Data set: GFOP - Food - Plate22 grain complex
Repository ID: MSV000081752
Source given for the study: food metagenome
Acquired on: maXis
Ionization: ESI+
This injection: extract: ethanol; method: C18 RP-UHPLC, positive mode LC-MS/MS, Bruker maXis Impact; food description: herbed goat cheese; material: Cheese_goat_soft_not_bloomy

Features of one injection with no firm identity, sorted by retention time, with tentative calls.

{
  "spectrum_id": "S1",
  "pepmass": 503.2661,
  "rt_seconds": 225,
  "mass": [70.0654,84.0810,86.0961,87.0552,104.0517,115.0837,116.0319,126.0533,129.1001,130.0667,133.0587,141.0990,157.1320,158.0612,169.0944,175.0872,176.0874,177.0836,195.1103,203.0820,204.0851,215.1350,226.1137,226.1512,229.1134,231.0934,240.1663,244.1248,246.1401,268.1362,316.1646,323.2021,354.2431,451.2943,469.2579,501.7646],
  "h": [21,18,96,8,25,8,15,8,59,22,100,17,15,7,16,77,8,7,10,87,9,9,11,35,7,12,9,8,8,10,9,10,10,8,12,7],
  "annotation": ["C4H8N+","C5H10N+","C5H12N+","C3H7N2O+","","","","","","C9H8N+","C4H9N2O3+","","C8H17N2O+","C10H8NO+","","C10H11N2O+","","","","C11H11N2O2+","","","","","C5H17N4O6+","","","","","C10H22NO7+","","C15H31O7+","","","",""]
}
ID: Ion C22H39N4O9+, likely [M+H]+ of C22H38N4O9; structure open. This scan alone may not settle the call. (p = 0.79)

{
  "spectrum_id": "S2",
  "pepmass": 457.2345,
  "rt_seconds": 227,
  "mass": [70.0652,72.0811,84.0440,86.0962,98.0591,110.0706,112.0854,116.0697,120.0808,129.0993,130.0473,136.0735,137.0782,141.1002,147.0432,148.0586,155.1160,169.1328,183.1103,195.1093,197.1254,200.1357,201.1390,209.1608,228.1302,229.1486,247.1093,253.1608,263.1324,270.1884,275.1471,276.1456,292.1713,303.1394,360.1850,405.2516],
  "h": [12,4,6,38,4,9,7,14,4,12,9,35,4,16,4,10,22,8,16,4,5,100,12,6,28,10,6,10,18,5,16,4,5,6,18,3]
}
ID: By mass alone: 116.0697 C5H10NO2+, 86.0962 C5H12N+, 70.0652 C4H8N+.

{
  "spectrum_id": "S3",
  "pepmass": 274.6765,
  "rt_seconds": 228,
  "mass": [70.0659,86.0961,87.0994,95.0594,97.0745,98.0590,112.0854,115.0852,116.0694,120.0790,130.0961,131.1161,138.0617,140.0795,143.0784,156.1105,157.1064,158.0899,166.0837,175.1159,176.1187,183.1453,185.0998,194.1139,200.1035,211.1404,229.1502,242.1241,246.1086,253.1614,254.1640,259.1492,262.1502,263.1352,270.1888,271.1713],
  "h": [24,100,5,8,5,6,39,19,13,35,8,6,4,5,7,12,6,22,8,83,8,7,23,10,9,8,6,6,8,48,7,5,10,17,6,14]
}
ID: By mass alone: 70.0659 C4H8N+.

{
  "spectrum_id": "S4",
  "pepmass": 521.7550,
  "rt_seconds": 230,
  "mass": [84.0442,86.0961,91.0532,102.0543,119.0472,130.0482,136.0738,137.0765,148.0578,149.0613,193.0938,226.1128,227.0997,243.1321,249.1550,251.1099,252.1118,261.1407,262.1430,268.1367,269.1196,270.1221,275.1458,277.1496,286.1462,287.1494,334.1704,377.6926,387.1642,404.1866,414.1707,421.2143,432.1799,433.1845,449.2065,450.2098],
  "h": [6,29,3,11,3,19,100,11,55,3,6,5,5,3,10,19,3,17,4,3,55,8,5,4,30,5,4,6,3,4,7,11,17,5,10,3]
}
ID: By mass alone: 102.0543 C4H8NO2+, 86.0961 C5H12N+.

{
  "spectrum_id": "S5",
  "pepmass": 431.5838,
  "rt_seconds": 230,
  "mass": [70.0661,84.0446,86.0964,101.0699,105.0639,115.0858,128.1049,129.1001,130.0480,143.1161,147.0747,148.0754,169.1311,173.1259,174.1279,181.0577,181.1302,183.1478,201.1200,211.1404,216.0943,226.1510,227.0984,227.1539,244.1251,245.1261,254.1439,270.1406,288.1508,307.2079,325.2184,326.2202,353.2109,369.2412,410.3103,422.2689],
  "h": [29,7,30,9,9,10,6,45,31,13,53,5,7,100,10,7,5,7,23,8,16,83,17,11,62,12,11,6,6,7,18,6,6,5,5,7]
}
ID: By mass alone: 147.0747 C5H11N2O3+, 115.0858 C5H11N2O+, 105.0639 C3H9N2O2+, 101.0699 C4H9N2O+, 86.0964 C5H12N+, 70.0661 C4H8N+.

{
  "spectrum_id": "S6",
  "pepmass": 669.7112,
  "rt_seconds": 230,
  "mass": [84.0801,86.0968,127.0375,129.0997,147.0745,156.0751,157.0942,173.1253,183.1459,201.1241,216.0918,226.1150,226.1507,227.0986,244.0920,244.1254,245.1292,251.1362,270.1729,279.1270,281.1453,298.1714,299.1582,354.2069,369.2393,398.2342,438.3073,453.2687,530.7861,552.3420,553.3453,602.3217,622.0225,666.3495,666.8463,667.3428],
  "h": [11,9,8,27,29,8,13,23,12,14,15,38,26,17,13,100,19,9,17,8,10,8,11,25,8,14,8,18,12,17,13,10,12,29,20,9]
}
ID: By mass alone: 147.0745 C5H11N2O3+, 86.0968 C5H12N+, 84.0801 C5H10N+.

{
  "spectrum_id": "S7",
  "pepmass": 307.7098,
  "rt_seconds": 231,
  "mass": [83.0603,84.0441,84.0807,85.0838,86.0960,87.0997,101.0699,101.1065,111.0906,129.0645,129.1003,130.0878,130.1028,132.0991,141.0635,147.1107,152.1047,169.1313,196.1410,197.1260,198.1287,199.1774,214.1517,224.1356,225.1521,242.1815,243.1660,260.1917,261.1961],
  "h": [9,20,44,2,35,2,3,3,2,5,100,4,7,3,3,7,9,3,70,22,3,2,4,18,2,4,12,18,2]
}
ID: By mass alone: 86.0960 C5H12N+, 84.0807 C5H10N+.

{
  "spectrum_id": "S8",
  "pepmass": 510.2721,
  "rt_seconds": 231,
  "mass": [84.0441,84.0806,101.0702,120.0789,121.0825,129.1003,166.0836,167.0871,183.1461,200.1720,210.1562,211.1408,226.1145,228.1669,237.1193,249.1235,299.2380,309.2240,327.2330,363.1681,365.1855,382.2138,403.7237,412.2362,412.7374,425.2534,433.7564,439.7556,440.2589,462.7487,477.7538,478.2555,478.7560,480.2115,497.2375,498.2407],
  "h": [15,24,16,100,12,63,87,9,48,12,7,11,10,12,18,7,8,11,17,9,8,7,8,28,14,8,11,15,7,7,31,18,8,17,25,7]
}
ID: By mass alone: 101.0702 C4H9N2O+, 84.0806 C5H10N+.

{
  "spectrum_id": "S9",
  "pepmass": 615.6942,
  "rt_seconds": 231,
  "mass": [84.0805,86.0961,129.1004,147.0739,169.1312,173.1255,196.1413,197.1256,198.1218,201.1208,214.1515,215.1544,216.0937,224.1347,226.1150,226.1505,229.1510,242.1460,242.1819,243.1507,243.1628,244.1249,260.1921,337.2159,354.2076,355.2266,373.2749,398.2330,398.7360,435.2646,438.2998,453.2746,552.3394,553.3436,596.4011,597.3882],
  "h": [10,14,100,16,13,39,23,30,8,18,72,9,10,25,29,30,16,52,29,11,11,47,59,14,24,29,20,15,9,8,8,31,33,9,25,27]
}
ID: By mass alone: 86.0961 C5H12N+, 84.0805 C5H10N+.

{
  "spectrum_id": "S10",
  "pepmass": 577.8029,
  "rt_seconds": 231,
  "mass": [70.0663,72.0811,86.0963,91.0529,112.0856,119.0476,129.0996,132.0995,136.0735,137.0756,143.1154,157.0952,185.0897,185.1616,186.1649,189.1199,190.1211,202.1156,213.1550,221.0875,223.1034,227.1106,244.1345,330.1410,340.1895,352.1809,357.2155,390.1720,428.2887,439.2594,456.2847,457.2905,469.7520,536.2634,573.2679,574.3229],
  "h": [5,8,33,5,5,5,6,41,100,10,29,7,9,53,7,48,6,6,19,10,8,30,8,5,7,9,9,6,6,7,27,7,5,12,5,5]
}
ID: By mass alone: 86.0963 C5H12N+, 72.0811 C4H10N+, 70.0663 C4H8N+.

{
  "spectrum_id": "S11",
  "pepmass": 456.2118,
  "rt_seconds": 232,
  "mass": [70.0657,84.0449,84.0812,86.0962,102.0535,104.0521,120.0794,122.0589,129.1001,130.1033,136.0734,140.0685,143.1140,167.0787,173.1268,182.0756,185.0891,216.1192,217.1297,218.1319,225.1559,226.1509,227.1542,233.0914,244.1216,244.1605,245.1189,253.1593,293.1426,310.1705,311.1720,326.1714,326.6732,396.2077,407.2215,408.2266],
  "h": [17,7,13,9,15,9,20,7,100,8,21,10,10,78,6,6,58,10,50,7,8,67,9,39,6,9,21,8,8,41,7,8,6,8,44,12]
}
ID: By mass alone: 102.0535 C4H8NO2+, 86.0962 C5H12N+, 84.0812 C5H10N+, 84.0449 C4H6NO+, 70.0657 C4H8N+.

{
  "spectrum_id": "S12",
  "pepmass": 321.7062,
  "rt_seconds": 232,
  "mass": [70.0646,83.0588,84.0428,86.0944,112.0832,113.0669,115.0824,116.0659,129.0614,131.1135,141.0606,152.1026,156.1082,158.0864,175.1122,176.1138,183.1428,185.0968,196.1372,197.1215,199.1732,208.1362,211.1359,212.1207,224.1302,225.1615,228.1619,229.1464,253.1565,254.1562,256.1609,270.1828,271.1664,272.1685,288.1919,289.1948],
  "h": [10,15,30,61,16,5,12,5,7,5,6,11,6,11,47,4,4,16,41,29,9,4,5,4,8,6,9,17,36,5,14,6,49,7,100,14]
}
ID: By mass alone: 86.0944 C5H12N+, 70.0646 C4H8N+.

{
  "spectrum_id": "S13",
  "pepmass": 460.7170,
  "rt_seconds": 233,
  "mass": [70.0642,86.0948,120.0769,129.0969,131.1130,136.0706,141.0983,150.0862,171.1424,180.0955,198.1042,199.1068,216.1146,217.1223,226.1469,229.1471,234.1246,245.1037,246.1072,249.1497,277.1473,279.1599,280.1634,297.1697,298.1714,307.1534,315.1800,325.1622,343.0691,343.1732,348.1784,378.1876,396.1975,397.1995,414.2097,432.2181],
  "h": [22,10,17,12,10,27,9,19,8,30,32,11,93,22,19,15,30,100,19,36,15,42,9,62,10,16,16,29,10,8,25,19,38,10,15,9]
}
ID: By mass alone: 86.0948 C5H12N+, 70.0642 C4H8N+.

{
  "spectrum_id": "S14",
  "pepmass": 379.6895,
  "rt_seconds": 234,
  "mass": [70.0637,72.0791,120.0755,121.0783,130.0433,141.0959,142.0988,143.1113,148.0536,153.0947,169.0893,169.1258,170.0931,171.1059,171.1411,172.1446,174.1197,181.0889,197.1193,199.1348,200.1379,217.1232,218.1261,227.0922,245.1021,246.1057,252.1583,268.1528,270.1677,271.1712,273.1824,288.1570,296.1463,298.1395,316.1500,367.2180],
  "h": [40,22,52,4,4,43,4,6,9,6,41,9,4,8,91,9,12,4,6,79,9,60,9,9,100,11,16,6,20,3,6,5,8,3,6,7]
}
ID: By mass alone: 72.0791 C4H10N+, 70.0637 C4H8N+.

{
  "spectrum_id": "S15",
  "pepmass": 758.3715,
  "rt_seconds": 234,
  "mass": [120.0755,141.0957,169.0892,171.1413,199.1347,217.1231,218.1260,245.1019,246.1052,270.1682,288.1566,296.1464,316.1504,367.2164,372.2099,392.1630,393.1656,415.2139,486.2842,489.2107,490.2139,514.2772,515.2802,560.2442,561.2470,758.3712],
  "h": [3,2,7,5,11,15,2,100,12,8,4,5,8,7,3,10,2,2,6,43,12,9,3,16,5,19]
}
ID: Formula candidates: C40H56NO13+ 0.23.
